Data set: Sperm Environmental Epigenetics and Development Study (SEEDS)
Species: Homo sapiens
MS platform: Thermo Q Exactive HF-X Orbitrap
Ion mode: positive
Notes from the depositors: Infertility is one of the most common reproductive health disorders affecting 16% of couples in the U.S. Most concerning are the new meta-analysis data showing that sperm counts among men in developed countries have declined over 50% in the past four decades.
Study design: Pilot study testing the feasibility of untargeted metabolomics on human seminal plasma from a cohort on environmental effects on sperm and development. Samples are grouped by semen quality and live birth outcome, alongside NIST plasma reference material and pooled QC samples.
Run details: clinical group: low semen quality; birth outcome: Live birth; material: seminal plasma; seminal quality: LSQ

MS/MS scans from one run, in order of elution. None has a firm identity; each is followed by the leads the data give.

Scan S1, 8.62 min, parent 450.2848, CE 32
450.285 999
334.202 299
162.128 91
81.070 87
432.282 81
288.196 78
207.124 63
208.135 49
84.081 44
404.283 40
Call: Ion formula probably C25H40NO6+.
Annotated peaks: 81.070: C6H9+; 84.081: C5H10N+; 162.128: C11H16N+; 288.196: C18H26NO2+; 334.202: C19H28NO4+; 450.285: C25H40NO6+ precursor

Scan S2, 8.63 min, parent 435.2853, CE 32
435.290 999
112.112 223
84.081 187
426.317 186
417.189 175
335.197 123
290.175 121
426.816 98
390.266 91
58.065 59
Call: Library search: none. Formula: undetermined. Small ions: 112.112 C7H14N+, 84.081 C5H10N+, 58.065 C3H8N+. The spectrum may be mixed.

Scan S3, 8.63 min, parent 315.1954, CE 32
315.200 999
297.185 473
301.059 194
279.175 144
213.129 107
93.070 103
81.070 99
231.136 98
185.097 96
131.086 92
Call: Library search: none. Formula: undetermined. Mass differences fit H2O to 297.185, 2 H2O to 279.175. Small ions: 93.070 C7H9+, 81.070 C6H9+.

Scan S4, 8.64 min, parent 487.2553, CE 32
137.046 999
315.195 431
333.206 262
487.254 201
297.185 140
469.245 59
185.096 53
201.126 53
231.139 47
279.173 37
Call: C25H35N4O6+; most likely C25H34N4O6 as [M+H]+. No structure assigned. A better scan would help confirm this.
Annotated peaks: 137.046: C5H5N4O+; 185.096: C13H13O+; 231.139: C15H19O2+; 297.185: C20H25O2+; 315.195: C20H27O3+; 333.206: C20H29O4+; 469.245: C25H33N4O5+ loss of H2O; 487.254: C25H35N4O6+ precursor

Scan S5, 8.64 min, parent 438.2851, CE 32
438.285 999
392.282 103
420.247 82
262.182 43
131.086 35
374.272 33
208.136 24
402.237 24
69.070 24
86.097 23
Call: Ion formula probably C24H40NO6+.

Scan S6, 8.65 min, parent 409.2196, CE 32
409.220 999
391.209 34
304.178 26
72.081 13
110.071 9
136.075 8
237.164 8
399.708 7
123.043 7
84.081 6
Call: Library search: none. Formula: undetermined. Mass differences fit H2O to 391.209. Small ions: 84.081 C5H10N+, 72.081 C4H10N+.

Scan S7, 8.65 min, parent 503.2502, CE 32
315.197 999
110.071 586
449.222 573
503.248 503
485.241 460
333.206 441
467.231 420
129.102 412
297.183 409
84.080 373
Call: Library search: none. Formula: undetermined. Mass differences fit H2O to 485.241. Small ions: 129.102 C6H13N2O+, 110.071 C5H8N3+, 84.080 C5H10N+.

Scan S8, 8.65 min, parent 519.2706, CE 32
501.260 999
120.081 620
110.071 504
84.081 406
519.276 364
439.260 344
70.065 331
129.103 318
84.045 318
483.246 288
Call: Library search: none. Formula: undetermined. Mass differences fit H2O to 501.260. Small ions: 129.103 C6H13N2O+, 120.081 C8H10N+, 110.071 C5H8N3+, 84.081 C5H10N+, 84.045 C4H6NO+, 70.065 C4H8N+.
